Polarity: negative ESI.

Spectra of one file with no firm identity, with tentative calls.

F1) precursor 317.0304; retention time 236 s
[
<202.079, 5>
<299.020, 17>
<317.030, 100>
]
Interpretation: Composition C15H9O8-; not identified further. Class: Anthracenes. (p = 1.00)

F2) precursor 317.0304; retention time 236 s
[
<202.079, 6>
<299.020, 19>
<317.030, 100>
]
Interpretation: Composition C15H9O8-; not identified further. Class: Anthracenes. (p = 1.00)

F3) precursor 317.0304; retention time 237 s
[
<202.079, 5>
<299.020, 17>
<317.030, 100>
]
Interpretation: Composition C15H9O8-; not identified further. Class: Anthracenes. (p = 1.00)

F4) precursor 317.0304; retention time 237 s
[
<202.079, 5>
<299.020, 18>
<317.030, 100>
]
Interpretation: Composition C15H9O8-; not identified further. Class: Anthracenes. (p = 1.00)

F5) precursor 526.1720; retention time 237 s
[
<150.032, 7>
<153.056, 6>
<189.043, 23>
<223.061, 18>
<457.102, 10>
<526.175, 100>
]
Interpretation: Ranked ion formulas (unconfirmed): C27H28NO10- (score 0.88, explains 100%). Top candidate: [M-H]- of C27H29NO10. Assuming C27H28NO10-: main product ions: 223.061 C11H11O5-, 153.056 C8H9O3-. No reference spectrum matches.

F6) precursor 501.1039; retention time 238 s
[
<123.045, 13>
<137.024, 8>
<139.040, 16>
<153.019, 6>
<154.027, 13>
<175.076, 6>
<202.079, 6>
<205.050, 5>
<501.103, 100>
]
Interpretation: C24H21O12-; most likely C24H22O12 as [M-H]-. No structure assigned. (p = 0.81).
Assigned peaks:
  501.103 C24H21O12- precursor
  205.050 C11H9O4-
  175.076 C11H11O2-
  154.027 C7H6O4-•
  153.019 C7H5O4-
  139.040 C7H7O3-
  137.024 C7H5O3-
  123.045 C7H7O2-

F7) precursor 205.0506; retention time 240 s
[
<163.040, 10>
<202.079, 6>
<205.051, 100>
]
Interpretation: Composition C11H9O4-; not identified further. (p = 0.99).
Assigned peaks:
  205.051 C11H9O4- precursor
  163.040 C9H7O3- loss of C2H2O

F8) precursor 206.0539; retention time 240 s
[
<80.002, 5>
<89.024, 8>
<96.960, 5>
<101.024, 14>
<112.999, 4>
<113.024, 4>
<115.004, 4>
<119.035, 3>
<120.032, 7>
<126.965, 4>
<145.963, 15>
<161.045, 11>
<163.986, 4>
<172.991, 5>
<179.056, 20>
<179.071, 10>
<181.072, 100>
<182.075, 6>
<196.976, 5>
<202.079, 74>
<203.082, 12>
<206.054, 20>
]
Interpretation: Composition C11H9O4-; not identified further. The selected precursor is its M+1 isotope peak.

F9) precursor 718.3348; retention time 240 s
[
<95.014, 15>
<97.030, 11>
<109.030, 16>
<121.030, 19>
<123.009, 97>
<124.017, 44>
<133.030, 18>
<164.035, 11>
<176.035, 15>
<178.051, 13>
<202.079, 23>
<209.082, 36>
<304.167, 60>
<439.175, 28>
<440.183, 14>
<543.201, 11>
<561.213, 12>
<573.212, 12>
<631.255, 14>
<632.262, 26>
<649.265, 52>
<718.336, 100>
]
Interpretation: Ranked ion formulas (unconfirmed): C40H52N3O5S2- (score 0.60, explains 100%). Top candidate: [M-H]- of C40H53N3O5S2. Assuming C40H52N3O5S2-: assigned ions: 632.262 C35H42N3O4S2-, 631.255 C37H43O5S2-, 543.201 C28H35N2O5S2-, 440.183 C24H30N3OS2-, 439.175 C29H27O2S-, 304.167 C16H22N3O3-, 209.082 C11H13O4-, 178.051 C9H8NO3-, 176.035 C9H6NO3-, 164.035 C8H6NO3-, 133.030 C8H5O2-, 121.030 C7H5O2-, 109.030 C6H5O2-, 97.030 C5H5O2-, 95.014 C5H3O2-. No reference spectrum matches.

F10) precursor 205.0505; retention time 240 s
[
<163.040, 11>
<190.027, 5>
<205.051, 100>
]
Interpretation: Composition C11H9O4-; not identified further. A better scan would help confirm this. (p = 0.97).
Assigned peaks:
  205.051 C11H9O4- precursor
  190.027 C10H6O4-•
  163.040 C9H7O3- loss of C2H2O

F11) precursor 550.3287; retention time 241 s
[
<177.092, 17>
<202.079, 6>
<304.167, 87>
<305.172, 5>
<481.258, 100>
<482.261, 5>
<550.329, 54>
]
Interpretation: Ranked ion formulas (unconfirmed): C32H44N3O5- (score 0.41, explains 85%). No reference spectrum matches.

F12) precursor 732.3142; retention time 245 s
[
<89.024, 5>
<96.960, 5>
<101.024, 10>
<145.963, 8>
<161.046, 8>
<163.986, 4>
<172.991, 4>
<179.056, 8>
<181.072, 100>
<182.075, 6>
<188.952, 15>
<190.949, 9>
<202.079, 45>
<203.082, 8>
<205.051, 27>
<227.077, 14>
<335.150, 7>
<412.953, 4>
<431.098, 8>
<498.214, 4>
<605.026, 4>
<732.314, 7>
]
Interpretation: Low-mass fragments fit 161.046 C6H9O5-, 101.024 C4H5O3-, 89.024 C3H5O3-. No formula scored well. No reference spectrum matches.

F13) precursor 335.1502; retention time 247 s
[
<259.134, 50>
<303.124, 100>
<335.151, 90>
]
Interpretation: C18H23O6-; most likely C18H24O6 as [M-H]-. No structure assigned. (p = 0.95).
Chance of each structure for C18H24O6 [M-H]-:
  COC(=O)c1c(O)cc2c(c1O)CC(O)C(C)(CCC=C(C)C)O2 0.20
  something else 0.80
Assigned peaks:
  335.151 C18H23O6- precursor
  303.124 C17H19O5- loss of CH4O
  259.134 C16H19O3- loss of C2H4O3

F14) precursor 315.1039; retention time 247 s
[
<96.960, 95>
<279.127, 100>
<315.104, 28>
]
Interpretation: Tentative composition C12H24ClO5S-. (p = 0.57).
Assigned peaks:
  315.104 C12H24ClO5S- precursor
  279.127 C12H23O5S- loss of HCl
  96.960 HO4S-

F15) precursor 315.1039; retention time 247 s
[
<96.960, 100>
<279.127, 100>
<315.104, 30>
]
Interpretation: Tentative composition C12H24ClO5S-. (p = 0.57).
Assigned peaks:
  315.104 C12H24ClO5S- precursor
  279.127 C12H23O5S- loss of HCl
  96.960 HO4S-

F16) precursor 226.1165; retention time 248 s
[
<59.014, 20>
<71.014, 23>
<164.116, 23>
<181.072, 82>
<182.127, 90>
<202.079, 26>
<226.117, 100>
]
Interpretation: Composition C12H17O4-; not identified further. The selected precursor is its M+1 isotope peak.

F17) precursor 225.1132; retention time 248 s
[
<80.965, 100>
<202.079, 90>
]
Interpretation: Composition C12H17O4-; not identified further. A better scan would help confirm this. Some main peaks are unassigned, so the spectrum may be mixed.

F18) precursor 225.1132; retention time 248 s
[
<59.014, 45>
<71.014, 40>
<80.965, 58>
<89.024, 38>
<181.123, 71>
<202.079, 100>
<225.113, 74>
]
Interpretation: C12H17O4-; most likely C12H18O4 as [M-H]-. No structure assigned. (p = 0.97).
Assigned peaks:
  225.113 C12H17O4- precursor
  181.123 C11H17O2- loss of CO2
  89.024 C3H5O3-
  71.014 C3H3O2-
  59.014 C2H3O2-

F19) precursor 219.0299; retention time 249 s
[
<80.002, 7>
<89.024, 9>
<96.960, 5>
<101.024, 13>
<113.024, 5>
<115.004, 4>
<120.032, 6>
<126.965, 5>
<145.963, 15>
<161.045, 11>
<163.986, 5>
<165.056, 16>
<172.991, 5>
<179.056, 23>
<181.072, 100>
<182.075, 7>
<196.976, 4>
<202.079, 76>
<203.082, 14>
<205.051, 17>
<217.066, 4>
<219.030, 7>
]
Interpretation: Tentative composition C11H7O5-. May be an in-source fragment. Some main peaks are unassigned, so the spectrum may be mixed.

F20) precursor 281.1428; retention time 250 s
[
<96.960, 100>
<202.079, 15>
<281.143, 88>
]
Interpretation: C12H25O5S-; most likely C12H26O5S as [M-H]-. No structure assigned. Class: Organic sulfuric acids and derivatives. (p = 0.83).
Assigned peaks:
  281.143 C12H25O5S- precursor
  96.960 HO4S-

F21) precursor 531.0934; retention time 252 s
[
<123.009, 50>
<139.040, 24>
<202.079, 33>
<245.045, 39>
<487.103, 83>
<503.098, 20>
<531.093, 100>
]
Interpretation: C28H19O11-; most likely C28H20O11 as [M-H]-. No structure assigned. (p = 0.74).
Assigned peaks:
  531.093 C28H19O11- precursor
  503.098 C27H19O10- loss of CO
  487.103 C27H19O9- loss of CO2
  245.045 C13H9O5-
  139.040 C7H7O3-

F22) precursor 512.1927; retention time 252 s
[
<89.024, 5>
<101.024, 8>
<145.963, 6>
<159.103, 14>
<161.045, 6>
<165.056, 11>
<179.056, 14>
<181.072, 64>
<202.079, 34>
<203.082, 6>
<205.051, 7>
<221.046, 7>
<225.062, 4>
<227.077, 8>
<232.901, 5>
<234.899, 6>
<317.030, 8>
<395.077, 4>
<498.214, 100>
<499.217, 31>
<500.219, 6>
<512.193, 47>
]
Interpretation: Tentative composition C27H30NO9-. A better scan would help confirm this. (p = 0.82).
Assigned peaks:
  512.193 C27H30NO9- precursor
  395.077 C21H15O8-
  317.030 C15H9O8-
  227.077 C7H15O8-
  225.062 C7H13O8-
  221.046 C11H9O5-
  205.051 C11H9O4-
  181.072 C6H13O6-
  179.056 C6H11O6-
  165.056 C9H9O3-
  161.045 C6H9O5-
  159.103 C8H15O3-
  101.024 C4H5O3-
  89.024 C3H5O3-
